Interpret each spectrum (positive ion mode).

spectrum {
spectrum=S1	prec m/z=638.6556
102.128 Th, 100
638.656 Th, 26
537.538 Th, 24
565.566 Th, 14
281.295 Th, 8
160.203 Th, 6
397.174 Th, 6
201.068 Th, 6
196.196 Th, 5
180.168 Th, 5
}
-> Candidate ion formulas, none certain: C40H84N3O2+ (score 0.11, explains 50%). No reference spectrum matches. Observed at 11.2 min. Collision energy 21.

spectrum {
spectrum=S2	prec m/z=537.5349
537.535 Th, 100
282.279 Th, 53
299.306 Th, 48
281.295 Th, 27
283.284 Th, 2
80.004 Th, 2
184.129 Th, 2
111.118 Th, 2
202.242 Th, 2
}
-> Likely N-[2-(hexadecanoylamino)ethyl]hexadecanamide, CCCCCCCCCCCCCCCC(=O)NCCNC(=O)CCCCCCCCCCCCCCC or a close isomer (C34H68N2O2, [M+H]+). Class: Fatty Acyls. Observed at 11.2 min. Collision energy 21.
Structure candidates for C34H68N2O2 [M+H]+, most likely first: 0.72 N-[2-(hexadecanoylamino)ethyl]hexadecanamide, CCCCCCCCCCCCCCCC(=O)NCCNC(=O)CCCCCCCCCCCCCCC | 0.04 2-hexyl-N-[2-(2-hexyldecanoylamino)ethyl]decanamide, CCCCCCCCC(CCCCCC)C(=O)NCCNC(=O)C(CCCCCC)CCCCCCCC | 0.24 not listed

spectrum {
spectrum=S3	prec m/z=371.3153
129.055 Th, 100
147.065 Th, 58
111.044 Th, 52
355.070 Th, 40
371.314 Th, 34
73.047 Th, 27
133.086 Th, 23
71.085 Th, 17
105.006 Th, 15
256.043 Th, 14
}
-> Likely Di(2-ethylhexyl) adipate, CCCCC(CC)COC(=O)CCCCC(=O)OCC(CC)CCCC (C22H42O4, [M+H]+). Class: Fatty Acyls. Observed at 11.2 min. Collision energy 21.
Structure candidates for C22H42O4 [M+H]+, most likely first: 0.87 Di(2-ethylhexyl) adipate, CCCCC(CC)COC(=O)CCCCC(=O)OCC(CC)CCCC | 0.03 Dioctyl adipate, CCCCCCCCOC(=O)CCCCC(=O)OCCCCCCCC | 0.10 not listed

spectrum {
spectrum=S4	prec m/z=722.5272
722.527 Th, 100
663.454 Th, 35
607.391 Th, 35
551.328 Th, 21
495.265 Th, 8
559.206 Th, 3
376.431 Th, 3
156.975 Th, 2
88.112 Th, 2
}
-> Mass differences fit C3H9N to 663.454. Candidate ion formulas, none certain: C45H73NO4P+ (score 0.30, explains 81%). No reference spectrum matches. Observed at 11.2 min. Collision energy 21.

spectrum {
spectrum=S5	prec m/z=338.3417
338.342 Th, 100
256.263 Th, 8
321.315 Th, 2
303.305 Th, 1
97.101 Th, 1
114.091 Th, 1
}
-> Mass differences fit NH3 to 321.315, H2O + NH3 to 303.305. C22H44NO+; most likely C22H43NO as [M+H]+. No structure assigned. Observed at 11.2 min. Collision energy 21.

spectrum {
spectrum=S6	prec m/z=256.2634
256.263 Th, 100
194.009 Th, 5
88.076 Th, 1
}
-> Composition C16H34NO+; not identified further. May be an in-source fragment. Observed at 11.3 min. Collision energy 21.

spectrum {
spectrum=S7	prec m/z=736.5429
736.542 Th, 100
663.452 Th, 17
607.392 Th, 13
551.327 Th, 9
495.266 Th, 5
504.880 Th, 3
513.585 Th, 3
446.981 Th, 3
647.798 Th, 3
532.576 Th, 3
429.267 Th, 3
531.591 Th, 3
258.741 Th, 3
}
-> Candidate ion formulas, none certain: C46H75NO4P+ (score 0.33, explains 56%). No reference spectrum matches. Observed at 11.2 min. Collision energy 21.

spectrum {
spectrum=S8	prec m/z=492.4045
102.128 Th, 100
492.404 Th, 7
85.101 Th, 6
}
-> Ion formula probably C30H54NO4+. A better scan would help confirm this. Observed at 11.2 min. Collision energy 21.

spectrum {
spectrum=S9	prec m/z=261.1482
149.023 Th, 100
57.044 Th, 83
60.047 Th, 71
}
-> Ion formula probably C16H21O3+. Another ion of the same compound would help confirm this. Observed at 11.2 min. Collision energy 21.

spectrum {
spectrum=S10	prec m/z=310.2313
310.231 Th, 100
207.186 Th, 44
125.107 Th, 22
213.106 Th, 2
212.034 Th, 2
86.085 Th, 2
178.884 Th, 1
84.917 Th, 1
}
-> Ion formula probably C17H32N3S+. A better scan would help confirm this. Observed at 11.2 min. Collision energy 21.
Structure candidates for C17H31N3S [M+H]+, most likely first: 0.17 N,N'-dicyclohexylthiomorpholine-4-carboximidamide, C1CCC(N=C(NC2CCCCC2)N2CCSCC2)CC1 | 0.83 not listed

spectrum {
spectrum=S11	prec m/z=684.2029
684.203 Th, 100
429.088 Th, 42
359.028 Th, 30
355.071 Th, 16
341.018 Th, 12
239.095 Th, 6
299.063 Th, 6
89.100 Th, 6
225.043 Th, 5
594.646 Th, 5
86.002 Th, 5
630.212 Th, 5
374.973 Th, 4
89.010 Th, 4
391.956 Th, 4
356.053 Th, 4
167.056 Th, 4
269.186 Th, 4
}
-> Reads as siloxane background ion. Observed at 11.2 min. Collision energy 21.

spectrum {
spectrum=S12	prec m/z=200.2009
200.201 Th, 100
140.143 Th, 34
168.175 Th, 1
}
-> C12H26NO+; most likely C12H25NO as [M+H]+. No structure assigned. Observed at 11.2 min. Collision energy 21.

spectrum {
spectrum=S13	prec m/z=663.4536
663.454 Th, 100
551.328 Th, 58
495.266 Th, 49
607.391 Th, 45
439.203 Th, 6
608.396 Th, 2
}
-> Mass differences fit C4H8 to 607.391. Likely Tris(2,4-di-tert-butylphenyl)phosphate, CC(C)(C)c1ccc(OP(=O)(Oc2ccc(C(C)(C)C)cc2C(C)(C)C)Oc2ccc(C(C)(C)C)cc2C(C)(C)C)c(C(C)(C)C)c1 (C42H63O4P, [M+H]+). Class: Organic phosphoric acids and derivatives. Observed at 11.3 min. Collision energy 21.
Structure candidates for C42H63O4P [M+H]+, most likely first: 0.81 Tris(2,4-di-tert-butylphenyl)phosphate, CC(C)(C)c1ccc(OP(=O)(Oc2ccc(C(C)(C)C)cc2C(C)(C)C)Oc2ccc(C(C)(C)C)cc2C(C)(C)C)c(C(C)(C)C)c1 | 0.19 not listed

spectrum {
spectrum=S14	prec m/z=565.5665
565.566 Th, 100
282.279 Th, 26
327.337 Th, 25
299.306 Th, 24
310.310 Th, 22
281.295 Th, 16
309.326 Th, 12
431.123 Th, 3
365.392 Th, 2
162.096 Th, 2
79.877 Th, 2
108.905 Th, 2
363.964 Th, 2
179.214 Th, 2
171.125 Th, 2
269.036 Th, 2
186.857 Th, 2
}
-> Likely N-[2-(hexadecanoylamino)ethyl]octadecanamide, CCCCCCCCCCCCCCCCCC(=O)NCCNC(=O)CCCCCCCCCCCCCCC or a close isomer (C36H72N2O2, [M+H]+). Observed at 11.3 min. Collision energy 21.
Structure candidates for C36H72N2O2 [M+H]+, most likely first: 0.71 N-[2-(hexadecanoylamino)ethyl]octadecanamide, CCCCCCCCCCCCCCCCCC(=O)NCCNC(=O)CCCCCCCCCCCCCCC | 0.29 not listed

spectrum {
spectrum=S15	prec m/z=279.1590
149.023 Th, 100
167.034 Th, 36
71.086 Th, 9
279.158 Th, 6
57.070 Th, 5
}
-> Tentatively MEHP, CCCCC(CC)COC(=O)c1ccccc1C(=O)O (C16H22O4, [M+H]+). Class: Benzene and substituted derivatives. Observed at 11.3 min. Collision energy 21.
Structure candidates for C16H22O4 [M+H]+, most likely first: 0.67 MEHP, CCCCC(CC)COC(=O)c1ccccc1C(=O)O | 0.04 Octyl hydrogen phthalate, CCCCCCCCOC(=O)c1ccccc1C(=O)O | 0.29 not listed

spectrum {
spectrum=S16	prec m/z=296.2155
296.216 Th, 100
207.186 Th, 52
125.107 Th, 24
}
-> Candidate ion formulas, none certain: C16H30N3S+ (score 0.82, explains 68%). If right, neutral C16H29N3S, [M+H]+. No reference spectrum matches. Observed at 11.3 min. Collision energy 21.

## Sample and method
Organism or sample type: Homo sapiens; human cytomegalovirus
MS platform: Thermo Orbitrap Exploris 240
Treatment: HCMV infection with vehicle (water)
Method: positive mode, reversed phase C18
Strain: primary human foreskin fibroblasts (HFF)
Material: cultured primary fibroblast cells
Time: 72 hours post infection
Run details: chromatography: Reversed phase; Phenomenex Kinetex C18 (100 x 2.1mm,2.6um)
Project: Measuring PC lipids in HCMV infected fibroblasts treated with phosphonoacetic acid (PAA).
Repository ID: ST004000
